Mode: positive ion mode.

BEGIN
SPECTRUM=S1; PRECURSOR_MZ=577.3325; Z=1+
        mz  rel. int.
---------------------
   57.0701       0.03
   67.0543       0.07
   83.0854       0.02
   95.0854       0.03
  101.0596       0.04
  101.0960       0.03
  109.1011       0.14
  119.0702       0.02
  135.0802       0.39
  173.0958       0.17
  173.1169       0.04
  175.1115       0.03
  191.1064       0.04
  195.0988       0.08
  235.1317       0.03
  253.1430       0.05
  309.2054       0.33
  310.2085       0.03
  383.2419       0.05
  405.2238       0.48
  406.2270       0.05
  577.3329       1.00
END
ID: Likely formula C30H50O9 ([M+Na]+, ion C30H50NaO9+). RT 7.1 min.
Annotated peaks: 57.0701: C4H9+; 67.0543: C5H7+; 83.0854: C6H11+; 95.0854: C7H11+; 101.0596: C5H9O2+; 101.0960: C6H13O+; 109.1011: C8H13+; 119.0702: C5H11O3+; 135.0802: C9H11O+; 173.0958: C12H13O+; 173.1169: C9H17O3+; 175.1115: C12H15O+; 191.1064: C12H15O2+; 195.0988: C9H16NaO3+; 235.1317: C14H19O3+; 253.1430: C14H21O4+; 309.2054: C18H29O4+; 383.2419: C21H35O6+; 405.2238: C21H34NaO6+; 577.3329: C30H50NaO9+ precursor

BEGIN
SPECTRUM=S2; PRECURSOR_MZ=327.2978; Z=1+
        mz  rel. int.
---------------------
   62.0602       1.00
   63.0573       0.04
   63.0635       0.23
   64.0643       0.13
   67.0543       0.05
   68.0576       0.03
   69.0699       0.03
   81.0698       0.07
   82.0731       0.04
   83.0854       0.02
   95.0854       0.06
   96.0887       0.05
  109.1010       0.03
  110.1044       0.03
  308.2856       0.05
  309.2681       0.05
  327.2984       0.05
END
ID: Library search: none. Formula: undetermined. By mass alone: 95.0854 C7H11+, 81.0698 C6H9+, 67.0543 C5H7+, 62.0602 C2H8NO+. RT 7.2 min.

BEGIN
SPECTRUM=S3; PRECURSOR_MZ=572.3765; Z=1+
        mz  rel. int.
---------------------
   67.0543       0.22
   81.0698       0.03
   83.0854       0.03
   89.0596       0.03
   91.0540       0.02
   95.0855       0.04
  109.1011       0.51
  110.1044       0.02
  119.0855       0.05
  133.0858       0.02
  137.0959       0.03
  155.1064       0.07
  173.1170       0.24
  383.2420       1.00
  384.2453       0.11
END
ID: Best ion formula, uncertain: C30H54NO9+. RT 7.2 min.
Annotated peaks: 67.0543: C5H7+; 109.1011: C8H13+; 119.0855: C9H11+; 155.1064: C9H15O2+; 173.1170: C9H17O3+; 383.2420: C21H35O6+

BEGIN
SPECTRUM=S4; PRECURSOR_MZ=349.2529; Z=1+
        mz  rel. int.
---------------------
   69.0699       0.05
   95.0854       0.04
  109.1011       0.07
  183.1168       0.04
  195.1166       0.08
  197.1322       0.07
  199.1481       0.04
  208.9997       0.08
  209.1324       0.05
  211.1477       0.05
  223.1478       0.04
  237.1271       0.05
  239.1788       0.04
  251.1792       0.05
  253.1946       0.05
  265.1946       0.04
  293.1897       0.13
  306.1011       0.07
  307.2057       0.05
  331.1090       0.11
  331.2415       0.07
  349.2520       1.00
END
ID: Best ion formula, uncertain: C25H33O+. RT 7.2 min.
Annotated peaks: 69.0699: C5H9+; 95.0854: C7H11+; 109.1011: C8H13+; 183.1168: C14H15+; 195.1166: C15H15+; 197.1322: C15H17+; 199.1481: C15H19+; 209.1324: C16H17+; 211.1477: C16H19+; 223.1478: C17H19+; 237.1271: C17H17O+; 239.1788: C18H23+; 251.1792: C19H23+; 253.1946: C19H25+; 265.1946: C20H25+; 293.1897: C21H25O+; 307.2057: C22H27O+; 331.2415: C25H31+; 349.2520: C25H33O+ precursor

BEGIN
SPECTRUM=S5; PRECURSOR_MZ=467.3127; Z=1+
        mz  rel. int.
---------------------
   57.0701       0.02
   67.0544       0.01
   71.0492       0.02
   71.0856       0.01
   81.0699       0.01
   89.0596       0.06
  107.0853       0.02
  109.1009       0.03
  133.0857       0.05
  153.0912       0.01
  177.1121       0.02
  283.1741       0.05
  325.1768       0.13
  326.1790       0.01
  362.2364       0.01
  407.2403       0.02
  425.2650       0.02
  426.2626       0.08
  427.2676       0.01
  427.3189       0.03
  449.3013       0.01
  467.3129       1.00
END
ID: Best ion formula, uncertain: C28H44NaO4+. RT 7.2 min.
Annotated peaks: 57.0701: C4H9+; 67.0544: C5H7+; 71.0492: C4H7O+; 71.0856: C5H11+; 81.0699: C6H9+; 107.0853: C8H11+; 109.1009: C8H13+; 153.0912: C9H13O2+; 325.1768: C19H26NaO3+; 425.2650: C25H38NaO4+; 449.3013: C28H42NaO3+; 467.3129: C28H44NaO4+ precursor

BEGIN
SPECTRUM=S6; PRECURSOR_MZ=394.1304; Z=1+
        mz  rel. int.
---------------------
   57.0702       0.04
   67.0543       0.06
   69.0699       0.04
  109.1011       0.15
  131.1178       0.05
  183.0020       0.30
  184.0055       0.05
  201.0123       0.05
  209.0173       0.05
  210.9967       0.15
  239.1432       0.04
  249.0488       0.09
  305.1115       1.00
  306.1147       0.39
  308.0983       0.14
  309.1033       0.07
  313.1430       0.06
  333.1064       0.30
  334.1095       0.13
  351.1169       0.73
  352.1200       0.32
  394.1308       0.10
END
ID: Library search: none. Formula: undetermined. By mass alone: 109.1011 C8H13+, 67.0543 C5H7+. RT 7.2 min.

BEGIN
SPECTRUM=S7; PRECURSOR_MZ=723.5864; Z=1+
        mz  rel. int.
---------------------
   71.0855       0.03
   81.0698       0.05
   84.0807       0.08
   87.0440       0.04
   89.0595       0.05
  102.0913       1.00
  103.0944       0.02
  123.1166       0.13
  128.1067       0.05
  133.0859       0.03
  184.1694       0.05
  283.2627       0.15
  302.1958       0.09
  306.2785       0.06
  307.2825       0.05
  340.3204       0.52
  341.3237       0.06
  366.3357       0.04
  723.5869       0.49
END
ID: Best ion formula, uncertain: C42H79N2O7+. This scan alone may not settle the call. RT 7.2 min.
Annotated peaks: 81.0698: C6H9+; 84.0807: C5H10N+; 87.0440: C4H7O2+; 102.0913: C5H12NO+; 123.1166: C9H15+; 128.1067: C7H14NO+; 184.1694: C11H22NO+; 283.2627: C18H35O2+; 302.1958: C15H28NO5+; 306.2785: C20H36NO+; 340.3204: C21H42NO2+; 723.5869: C42H79N2O7+ precursor

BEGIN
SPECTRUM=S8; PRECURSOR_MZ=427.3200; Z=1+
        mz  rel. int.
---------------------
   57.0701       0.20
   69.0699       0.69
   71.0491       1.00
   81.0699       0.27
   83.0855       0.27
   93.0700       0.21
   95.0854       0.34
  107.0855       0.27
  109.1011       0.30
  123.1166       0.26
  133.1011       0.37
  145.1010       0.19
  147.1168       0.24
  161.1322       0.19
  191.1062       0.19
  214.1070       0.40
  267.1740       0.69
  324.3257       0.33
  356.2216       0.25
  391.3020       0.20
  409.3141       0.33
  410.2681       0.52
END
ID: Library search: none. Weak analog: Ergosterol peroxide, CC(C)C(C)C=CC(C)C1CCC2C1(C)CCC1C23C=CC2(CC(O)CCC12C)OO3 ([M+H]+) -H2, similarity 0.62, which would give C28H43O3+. Formula candidates: C28H43O3+ (score 0.51, explains 71%). Assuming C28H43O3+: main product ions: 267.1740 C19H23O+, 191.1062 C12H15O2+, 161.1322 C12H17+, 147.1168 C11H15+, 145.1010 C11H13+, 133.1011 C10H13+, 123.1166 C9H15+, 109.1011 C8H13+, 107.0855 C8H11+, 95.0854 C7H11+, 93.0700 C7H9+, 83.0855 C6H11+, 81.0699 C6H9+, 71.0491 C4H7O+, 69.0699 C5H9+, 57.0701 C4H9+. RT 7.2 min.

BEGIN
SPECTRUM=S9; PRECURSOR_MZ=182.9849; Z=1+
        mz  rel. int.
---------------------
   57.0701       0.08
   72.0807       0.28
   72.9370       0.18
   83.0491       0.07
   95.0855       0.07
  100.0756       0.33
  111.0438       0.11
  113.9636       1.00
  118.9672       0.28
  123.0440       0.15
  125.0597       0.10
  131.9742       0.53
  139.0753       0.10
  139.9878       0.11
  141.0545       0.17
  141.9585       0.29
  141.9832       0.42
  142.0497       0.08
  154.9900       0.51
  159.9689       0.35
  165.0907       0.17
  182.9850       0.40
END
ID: Reads as inorganic or metal-containing ion. This scan alone may not settle the call. RT 7.2 min.

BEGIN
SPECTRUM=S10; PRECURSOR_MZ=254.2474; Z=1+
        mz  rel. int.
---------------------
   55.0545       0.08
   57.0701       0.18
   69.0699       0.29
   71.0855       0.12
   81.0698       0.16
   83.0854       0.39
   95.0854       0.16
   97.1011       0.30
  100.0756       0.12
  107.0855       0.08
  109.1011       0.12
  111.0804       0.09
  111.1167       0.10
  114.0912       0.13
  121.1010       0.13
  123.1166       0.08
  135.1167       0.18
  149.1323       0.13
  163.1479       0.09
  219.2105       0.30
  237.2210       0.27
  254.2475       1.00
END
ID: Likely formula C16H31NO ([M+H]+, ion C16H32NO+). Likely class: Fatty Acyls. RT 7.2 min.
Annotated peaks: 55.0545: C4H7+; 57.0701: C4H9+; 69.0699: C5H9+; 71.0855: C5H11+; 81.0698: C6H9+; 83.0854: C6H11+; 95.0854: C7H11+; 97.1011: C7H13+; 100.0756: C5H10NO+; 107.0855: C8H11+; 109.1011: C8H13+; 111.0804: C7H11O+; 111.1167: C8H15+; 114.0912: C6H12NO+; 121.1010: C9H13+; 123.1166: C9H15+; 135.1167: C10H15+; 219.2105: C16H27+; 237.2210: C16H29O+; 254.2475: C16H32NO+ precursor

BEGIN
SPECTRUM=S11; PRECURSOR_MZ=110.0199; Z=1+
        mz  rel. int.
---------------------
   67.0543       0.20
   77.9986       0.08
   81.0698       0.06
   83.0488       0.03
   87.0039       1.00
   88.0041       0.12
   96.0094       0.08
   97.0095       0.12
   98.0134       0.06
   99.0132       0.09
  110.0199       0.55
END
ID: Likely magnesium adduct ion: MgC2H4N3O+. This scan alone may not settle the call. RT 7.2 min.

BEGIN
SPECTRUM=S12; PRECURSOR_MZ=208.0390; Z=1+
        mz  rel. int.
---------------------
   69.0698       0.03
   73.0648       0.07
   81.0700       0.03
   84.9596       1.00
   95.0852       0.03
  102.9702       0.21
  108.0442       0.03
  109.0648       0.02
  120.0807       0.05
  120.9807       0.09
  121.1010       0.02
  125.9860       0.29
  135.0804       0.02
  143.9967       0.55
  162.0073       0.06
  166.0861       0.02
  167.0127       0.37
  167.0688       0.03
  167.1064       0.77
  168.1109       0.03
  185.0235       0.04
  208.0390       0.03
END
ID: Likely calcium adduct ion: CaC7H10N3O2+. This scan alone may not settle the call. RT 7.2 min.

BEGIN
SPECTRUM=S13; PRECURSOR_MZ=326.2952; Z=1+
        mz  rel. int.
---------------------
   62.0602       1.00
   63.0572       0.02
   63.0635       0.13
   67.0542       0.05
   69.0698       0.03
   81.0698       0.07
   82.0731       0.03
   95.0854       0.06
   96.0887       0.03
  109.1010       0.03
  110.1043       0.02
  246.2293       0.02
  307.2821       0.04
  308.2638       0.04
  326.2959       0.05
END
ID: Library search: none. Formula: undetermined. By mass alone: 95.0854 C7H11+, 81.0698 C6H9+, 67.0542 C5H7+, 62.0602 C2H8NO+. RT 7.2 min.

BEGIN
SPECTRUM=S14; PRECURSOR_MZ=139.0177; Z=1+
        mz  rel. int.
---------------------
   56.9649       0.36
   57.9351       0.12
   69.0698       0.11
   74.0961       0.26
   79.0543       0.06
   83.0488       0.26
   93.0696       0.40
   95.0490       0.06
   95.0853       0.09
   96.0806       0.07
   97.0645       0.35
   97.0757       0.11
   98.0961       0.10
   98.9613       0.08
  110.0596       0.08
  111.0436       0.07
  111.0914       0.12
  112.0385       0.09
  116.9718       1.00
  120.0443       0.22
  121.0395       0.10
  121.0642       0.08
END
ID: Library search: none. Formula: undetermined. RT 7.2 min.

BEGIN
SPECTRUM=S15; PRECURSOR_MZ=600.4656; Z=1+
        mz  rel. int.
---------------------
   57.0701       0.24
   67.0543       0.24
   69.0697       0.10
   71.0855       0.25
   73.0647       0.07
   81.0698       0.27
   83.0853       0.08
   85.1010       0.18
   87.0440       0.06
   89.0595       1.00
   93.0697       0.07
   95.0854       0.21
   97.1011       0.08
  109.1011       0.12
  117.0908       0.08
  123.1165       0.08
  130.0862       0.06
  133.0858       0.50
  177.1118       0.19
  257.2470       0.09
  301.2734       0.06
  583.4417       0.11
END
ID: Best ion formula, uncertain: C30H66NO10+. RT 7.3 min.
Annotated peaks: 57.0701: C4H9+; 67.0543: C5H7+; 69.0697: C5H9+; 71.0855: C5H11+; 73.0647: C4H9O+; 81.0698: C6H9+; 83.0853: C6H11+; 85.1010: C6H13+; 87.0440: C4H7O2+; 89.0595: C4H9O2+; 93.0697: C7H9+; 95.0854: C7H11+; 97.1011: C7H13+; 109.1011: C8H13+; 117.0908: C6H13O2+; 123.1165: C9H15+; 133.0858: C6H13O3+; 177.1118: C8H17O4+; 257.2470: C16H33O2+; 301.2734: C18H37O3+; 583.4417: C30H63O10+

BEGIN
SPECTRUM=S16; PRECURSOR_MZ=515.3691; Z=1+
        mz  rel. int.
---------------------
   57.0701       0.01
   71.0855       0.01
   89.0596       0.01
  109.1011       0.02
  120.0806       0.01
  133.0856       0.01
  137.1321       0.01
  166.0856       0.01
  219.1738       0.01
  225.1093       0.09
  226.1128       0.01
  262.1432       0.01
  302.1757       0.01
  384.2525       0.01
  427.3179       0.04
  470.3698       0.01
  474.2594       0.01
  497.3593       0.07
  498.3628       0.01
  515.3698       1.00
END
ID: Best ion formula, uncertain: C30H52NaO5+. This scan alone may not settle the call. RT 7.3 min.
Annotated peaks: 57.0701: C4H9+; 71.0855: C5H11+; 109.1011: C8H13+; 137.1321: C10H17+; 219.1738: C15H23O+; 225.1093: C10H18NaO4+; 427.3179: C26H44NaO3+; 497.3593: C30H50NaO4+; 515.3698: C30H52NaO5+ precursor
Possible structures for C30H52O5 [M+Na]+ (probability): 8% Teurilene, CC(C)=CCCC(C)(O)C1CCC(C)(C2CCC(C3(C)CCC(C(C)(O)CCC=C(C)C)O3)O2)O1; 3% CC(C)=CCCC(C)=CCCC(C)(O)C1CCC(C2(C)CCC(C3(C)CCC(C(C)(C)O)O3)O2)O1; 89% not listed

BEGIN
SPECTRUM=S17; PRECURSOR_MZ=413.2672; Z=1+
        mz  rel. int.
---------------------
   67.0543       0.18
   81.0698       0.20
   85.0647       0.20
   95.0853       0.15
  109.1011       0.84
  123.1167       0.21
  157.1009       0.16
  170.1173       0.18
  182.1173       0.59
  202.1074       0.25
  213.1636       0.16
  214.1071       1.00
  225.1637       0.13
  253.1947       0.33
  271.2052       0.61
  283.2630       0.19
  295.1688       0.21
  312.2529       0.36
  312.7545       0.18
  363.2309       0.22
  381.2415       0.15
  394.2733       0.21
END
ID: Best ion formula, uncertain: C26H37O4+. This ion alone may not settle the call. RT 7.3 min.
Annotated peaks: 67.0543: C5H7+; 81.0698: C6H9+; 85.0647: C5H9O+; 95.0853: C7H11+; 109.1011: C8H13+; 123.1167: C9H15+; 157.1009: C12H13+; 213.1636: C16H21+; 225.1637: C17H21+; 253.1947: C19H25+; 271.2052: C19H27O+; 295.1688: C20H23O2+; 363.2309: C25H31O2+; 381.2415: C25H33O3+

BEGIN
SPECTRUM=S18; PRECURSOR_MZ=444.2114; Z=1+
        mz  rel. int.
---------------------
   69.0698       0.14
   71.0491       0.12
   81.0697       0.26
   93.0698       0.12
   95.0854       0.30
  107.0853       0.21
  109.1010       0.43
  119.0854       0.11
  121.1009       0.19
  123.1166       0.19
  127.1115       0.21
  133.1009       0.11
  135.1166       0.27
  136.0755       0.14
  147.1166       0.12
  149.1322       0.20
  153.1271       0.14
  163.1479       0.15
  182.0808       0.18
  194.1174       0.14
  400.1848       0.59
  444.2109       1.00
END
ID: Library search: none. Formula candidates: C23H30N3O6+ (score 0.17, explains 100%). By mass alone: 163.1479 C12H19+, 153.1271 C10H17O+, 149.1322 C11H17+, 147.1166 C11H15+, 136.0755 C8H10NO+, 135.1166 C10H15+, 133.1009 C10H13+, 127.1115 C8H15O+, 123.1166 C9H15+, 121.1009 C9H13+, 119.0854 C9H11+, 109.1010 C8H13+, 107.0853 C8H11+, 95.0854 C7H11+, 93.0698 C7H9+, 81.0697 C6H9+, 71.0491 C4H7O+, 69.0698 C5H9+. RT 7.3 min.

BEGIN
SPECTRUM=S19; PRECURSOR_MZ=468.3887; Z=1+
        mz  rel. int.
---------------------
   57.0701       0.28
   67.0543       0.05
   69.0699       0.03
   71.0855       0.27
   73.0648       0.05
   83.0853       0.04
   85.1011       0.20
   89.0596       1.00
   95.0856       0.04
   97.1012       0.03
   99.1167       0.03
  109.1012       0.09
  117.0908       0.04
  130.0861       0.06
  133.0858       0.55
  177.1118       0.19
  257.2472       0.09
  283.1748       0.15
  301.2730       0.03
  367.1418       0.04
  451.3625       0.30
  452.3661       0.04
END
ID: [M+NH4]+ of C24H50O7; a weak lead is Hexaethylene glycol monododecyl ether, CCCCCCCCCCCCOCCOCCOCCOCCOCCOCCO or something close to it. Likely class: Organooxygen compounds. RT 7.3 min.
Annotated peaks: 57.0701: C4H9+; 67.0543: C5H7+; 71.0855: C5H11+; 73.0648: C4H9O+; 85.1011: C6H13+; 109.1012: C8H13+; 257.2472: C16H33O2+; 283.1748: C12H27O7+; 451.3625: C24H51O7+
Possible structures for C24H50O7 [M+NH4]+ (probability): 56% Hexaethylene glycol monododecyl ether, CCCCCCCCCCCCOCCOCCOCCOCCOCCOCCO; 44% not listed

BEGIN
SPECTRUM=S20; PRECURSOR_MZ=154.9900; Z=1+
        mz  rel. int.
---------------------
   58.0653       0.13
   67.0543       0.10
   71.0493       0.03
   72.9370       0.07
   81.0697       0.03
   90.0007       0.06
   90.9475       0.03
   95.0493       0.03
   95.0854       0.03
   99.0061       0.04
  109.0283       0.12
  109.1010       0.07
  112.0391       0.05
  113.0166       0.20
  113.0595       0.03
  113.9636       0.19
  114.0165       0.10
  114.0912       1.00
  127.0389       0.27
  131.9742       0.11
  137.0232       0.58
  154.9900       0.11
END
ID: Likely iron adduct ion: FeC4H7N2O+. This scan alone may not settle the call. RT 7.3 min.

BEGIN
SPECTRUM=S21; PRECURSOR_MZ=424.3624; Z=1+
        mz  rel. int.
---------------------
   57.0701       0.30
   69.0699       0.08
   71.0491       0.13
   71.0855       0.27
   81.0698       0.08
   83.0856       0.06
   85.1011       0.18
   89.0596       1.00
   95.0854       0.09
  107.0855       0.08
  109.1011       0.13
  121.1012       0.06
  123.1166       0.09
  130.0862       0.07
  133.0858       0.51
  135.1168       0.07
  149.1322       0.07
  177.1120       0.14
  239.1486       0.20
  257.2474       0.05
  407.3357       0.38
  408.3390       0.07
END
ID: [M+NH4]+ of C22H46O6; a weak lead is Laureth-5, CCCCCCCCCCCCOCCOCCOCCOCCOCCO or something close to it. Likely class: Organooxygen compounds. RT 7.3 min.
Annotated peaks: 57.0701: C4H9+; 69.0699: C5H9+; 71.0491: C4H7O+; 71.0855: C5H11+; 81.0698: C6H9+; 83.0856: C6H11+; 85.1011: C6H13+; 95.0854: C7H11+; 107.0855: C8H11+; 109.1011: C8H13+; 121.1012: C9H13+; 123.1166: C9H15+; 135.1168: C10H15+; 149.1322: C11H17+; 239.1486: C10H23O6+; 407.3357: C22H47O6+
Possible structures for C22H46O6 [M+NH4]+ (probability): 66% Laureth-5, CCCCCCCCCCCCOCCOCCOCCOCCOCCO; 7% CCCCCC(C)CCCCCOCCOCCOCCOCCOCCO; 6% CCCCCCCCC(C)CCOCCOCCOCCOCCOCCO; 3% CCCCCCC(C)CCCCOCCOCCOCCOCCOCCO; 18% not listed

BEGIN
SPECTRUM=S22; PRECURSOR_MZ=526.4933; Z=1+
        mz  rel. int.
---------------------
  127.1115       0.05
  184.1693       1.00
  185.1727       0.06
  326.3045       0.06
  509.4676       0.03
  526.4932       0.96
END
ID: Likely formula C31H63N3O3 ([M+H]+, ion C31H64N3O3+). RT 7.3 min.
Annotated peaks: 127.1115: C8H15O+; 184.1693: C11H22NO+; 326.3045: C20H40NO2+; 526.4932: C31H64N3O3+ precursor
Possible structures for C31H63N3O3 [M+H]+ (probability): 6% CCCCCCCC(=O)NCCCNCCCCNC(=O)CCCCCCCCCCCCCCCO (in silico); 4% CCCCCCCCCCCCCC(O)CC(=O)NCCCCNCCCNC(=O)CCCCCCC (in silico); 90% not listed

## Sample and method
Organism: Alternaria
Acquired on: Q Exactive
This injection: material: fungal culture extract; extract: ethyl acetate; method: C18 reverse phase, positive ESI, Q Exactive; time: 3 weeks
Data set: Chemical and Genetic Fungal Diversity
